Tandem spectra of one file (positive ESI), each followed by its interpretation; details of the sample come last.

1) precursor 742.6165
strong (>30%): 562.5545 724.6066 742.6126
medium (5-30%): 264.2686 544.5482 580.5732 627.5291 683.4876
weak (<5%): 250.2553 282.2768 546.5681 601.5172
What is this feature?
Neutral losses: H2O to 724.6066, C6H12O6 to 562.5545. RT = 7.2 min

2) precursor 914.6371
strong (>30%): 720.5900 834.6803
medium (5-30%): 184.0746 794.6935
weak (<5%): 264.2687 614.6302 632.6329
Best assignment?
Likely the lipid SHexCer 42:1;O2 (C48H93NO11S, [M+Na]+). Another ion of the same compound would help confirm this. (p = 0.83). RT = 7.2 min.
Assigned peaks: 834.6803 = C48H93NNaO8+

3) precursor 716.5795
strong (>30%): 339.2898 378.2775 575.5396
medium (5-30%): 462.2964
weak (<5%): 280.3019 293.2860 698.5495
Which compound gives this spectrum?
Candidate ion formulas, none certain: C44H78NO6+ (score 0.42, explains 92%). RT = 7.4 min

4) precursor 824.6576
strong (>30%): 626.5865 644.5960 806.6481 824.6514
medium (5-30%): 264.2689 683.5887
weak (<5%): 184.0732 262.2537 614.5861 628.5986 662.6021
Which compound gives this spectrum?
Neutral losses: H2O to 806.6481, C6H12O6 to 644.5960. RT = 7.5 min

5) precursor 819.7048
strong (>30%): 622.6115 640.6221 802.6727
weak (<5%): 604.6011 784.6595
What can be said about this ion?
Tentative composition C46H95N2O9+. Another ion of the same compound would help confirm this. (p = 0.57). RT = 7.9 min.
Assigned peaks: 640.6221 = C40H82NO4+ | 622.6115 = C40H80NO3+

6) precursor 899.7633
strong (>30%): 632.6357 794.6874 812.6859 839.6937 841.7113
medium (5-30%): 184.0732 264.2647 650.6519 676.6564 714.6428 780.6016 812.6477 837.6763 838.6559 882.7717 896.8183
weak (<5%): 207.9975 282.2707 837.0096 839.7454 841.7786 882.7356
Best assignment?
Tentative composition C52H103N2O9+. Another ion of the same compound would help confirm this. (p = 0.65). RT = 8.5 min.
Assigned peaks: 841.7113 = C50H97O9+ | 794.6874 = C48H92NO7+ | 632.6357 = C42H82NO2+ | 184.0732 = C9H12O4+•

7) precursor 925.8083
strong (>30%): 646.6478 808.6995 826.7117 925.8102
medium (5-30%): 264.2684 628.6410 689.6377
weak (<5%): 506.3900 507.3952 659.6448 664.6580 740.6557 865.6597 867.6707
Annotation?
Tentative composition C55H110N2O6P+. (p = 0.52). RT = 8.7 min.
Assigned peaks: 925.8102 = C55H110N2O6P+ precursor | 826.7117 = C49H97NO6P+ | 808.6995 = C49H95NO5P+ | 628.6410 = C43H82NO+ | 264.2684 = C18H34N+

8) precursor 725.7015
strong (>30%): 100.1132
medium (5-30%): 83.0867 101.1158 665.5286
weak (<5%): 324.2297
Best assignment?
Fragments with one fitting formula: 100.1132 C6H14N+, 83.0867 C6H11+. RT = 9.0 min

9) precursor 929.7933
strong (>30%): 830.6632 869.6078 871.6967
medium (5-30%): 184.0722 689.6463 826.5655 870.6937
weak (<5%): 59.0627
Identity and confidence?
Tentative composition C57H105N2O7+. Another ion of the same compound would help confirm this. Much of the strong signal is not assigned to this ion. RT = 9.0 min

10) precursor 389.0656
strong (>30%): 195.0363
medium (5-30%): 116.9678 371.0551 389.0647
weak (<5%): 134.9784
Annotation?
The ion at 195.0363 would be the monomer if this is a proton-bound dimer. Neutral losses: H2O to 371.0551. RT = 9.2 min

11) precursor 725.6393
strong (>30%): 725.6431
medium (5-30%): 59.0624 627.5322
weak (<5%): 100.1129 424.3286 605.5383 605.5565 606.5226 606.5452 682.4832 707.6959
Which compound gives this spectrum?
Tentative composition C43H85N2O6+. Another ion of the same compound would help confirm this. RT = 9.2 min

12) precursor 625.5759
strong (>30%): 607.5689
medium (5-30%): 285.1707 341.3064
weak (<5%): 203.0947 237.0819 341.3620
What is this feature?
Tentative composition C39H77O5+. RT = 9.6 min.
Assigned peaks: 607.5689 = C39H75O4+ | 341.3064 = C21H41O3+

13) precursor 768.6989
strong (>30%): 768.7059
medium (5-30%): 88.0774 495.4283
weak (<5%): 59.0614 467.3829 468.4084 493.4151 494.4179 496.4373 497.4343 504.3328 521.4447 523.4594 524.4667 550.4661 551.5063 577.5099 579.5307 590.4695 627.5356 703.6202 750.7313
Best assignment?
Fragments with one fitting formula: 59.0614 C2H7N2+. RT = 9.7 min

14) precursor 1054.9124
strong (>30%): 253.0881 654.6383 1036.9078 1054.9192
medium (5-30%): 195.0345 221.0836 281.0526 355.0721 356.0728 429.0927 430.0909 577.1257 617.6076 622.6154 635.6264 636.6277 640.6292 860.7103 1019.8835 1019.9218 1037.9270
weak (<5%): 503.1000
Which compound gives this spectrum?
Composition C63H122NO10+; not identified further. The selected precursor is its M+2 isotope peak. RT = 10.0 min

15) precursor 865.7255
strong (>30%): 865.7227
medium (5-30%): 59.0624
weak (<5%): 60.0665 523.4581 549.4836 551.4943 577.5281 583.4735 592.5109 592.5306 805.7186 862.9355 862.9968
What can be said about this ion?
Composition C54H98NaO6+; not identified further. Another ion of the same compound would help confirm this. RT = 10.4 min

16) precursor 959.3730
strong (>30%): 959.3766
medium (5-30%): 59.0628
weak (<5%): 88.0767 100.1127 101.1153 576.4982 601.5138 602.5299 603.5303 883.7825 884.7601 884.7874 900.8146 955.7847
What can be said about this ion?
Fragments with one fitting formula: 100.1127 C6H14N+, 88.0767 C4H10NO+. RT = 10.5 min

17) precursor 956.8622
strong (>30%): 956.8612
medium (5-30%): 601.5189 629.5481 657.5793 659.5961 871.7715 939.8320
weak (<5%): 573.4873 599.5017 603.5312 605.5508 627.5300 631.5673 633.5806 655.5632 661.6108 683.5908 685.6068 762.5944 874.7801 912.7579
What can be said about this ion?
Composition C61H114NO6+; not identified further. RT = 11.0 min

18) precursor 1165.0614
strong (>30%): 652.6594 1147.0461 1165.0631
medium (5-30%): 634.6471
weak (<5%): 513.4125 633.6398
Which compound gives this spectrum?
Tentative composition C72H140NO9+. The selected precursor is its M+2 isotope peak. RT = 11.0 min

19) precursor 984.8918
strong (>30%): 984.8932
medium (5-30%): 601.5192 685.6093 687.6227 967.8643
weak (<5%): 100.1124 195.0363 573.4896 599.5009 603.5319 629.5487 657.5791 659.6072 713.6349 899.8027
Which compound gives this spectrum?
Composition C63H118NO6+; not identified further. Likely class: Glycerolipids. (p = 1.00). RT = 11.2 min.
Assigned peaks: 984.8932 = C63H118NO6+ precursor | 687.6227 = C44H81NO4+• | 629.5487 = C41H73O4+ | 601.5192 = C39H69O4+ | 573.4896 = C37H65O4+

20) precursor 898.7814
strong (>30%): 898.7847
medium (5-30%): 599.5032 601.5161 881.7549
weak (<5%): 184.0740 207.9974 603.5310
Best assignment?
Composition C57H104NO6+; not identified further. RT = 11.2 min

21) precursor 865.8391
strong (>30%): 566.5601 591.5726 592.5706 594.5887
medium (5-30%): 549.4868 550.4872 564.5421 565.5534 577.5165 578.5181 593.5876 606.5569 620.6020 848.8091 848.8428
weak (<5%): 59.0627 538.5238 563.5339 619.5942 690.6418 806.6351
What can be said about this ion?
Tentative composition C55H110NO5+. The selected precursor is its M+1 isotope peak. (p = 0.74). RT = 11.3 min

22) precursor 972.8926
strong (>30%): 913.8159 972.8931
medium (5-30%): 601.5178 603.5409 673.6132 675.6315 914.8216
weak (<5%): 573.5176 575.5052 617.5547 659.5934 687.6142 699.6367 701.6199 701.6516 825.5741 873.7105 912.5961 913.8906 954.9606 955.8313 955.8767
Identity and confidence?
Tentative composition C62H118NO6+. Likely class: Glycerolipids. (p = 0.54). RT = 11.3 min.
Assigned peaks: 972.8931 = C62H118NO6+ precursor | 955.8767 = C62H115O6+ | 914.8216 = C58H108NO6+ | 675.6315 = C44H83O4+ | 673.6132 = C44H81O4+ | 601.5178 = C39H69O4+ | 575.5052 = C37H67O4+

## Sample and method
Organism: Mus musculus
Strain: BTBR
Method: QTOF positive mode
Material: sciatic nerve
Treatment: control diet
Time: 36 weeks of age
Genotype: ob/+ heterozygote
Title: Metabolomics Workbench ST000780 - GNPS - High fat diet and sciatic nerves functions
